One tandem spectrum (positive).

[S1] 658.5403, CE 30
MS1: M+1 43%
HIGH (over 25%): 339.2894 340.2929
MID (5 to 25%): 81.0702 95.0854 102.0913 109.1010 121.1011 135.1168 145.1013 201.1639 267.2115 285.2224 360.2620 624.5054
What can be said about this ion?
Tentative composition C41H72NO5+. Eluted at 14.5 min.
Peak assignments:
  339.2894: C21H39O3+
  201.1639: C15H21+
  145.1013: C11H13+
  135.1168: C10H15+
  121.1011: C9H13+
  109.1010: C8H13+
  95.0854: C7H11+
  81.0702: C6H9+

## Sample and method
Species: Caenorhabditis elegans
Instrument: Thermo Orbitrap ID-X Tribrid
Time: day 1 adult
Method: positive mode lipidomics, C18
Genotype: wild type
Material: whole worms (day 1 adults)
Medium: NGM plates with OP50, 51 mM NaCl
Sample: sample source: C.Elegans tissue
Study: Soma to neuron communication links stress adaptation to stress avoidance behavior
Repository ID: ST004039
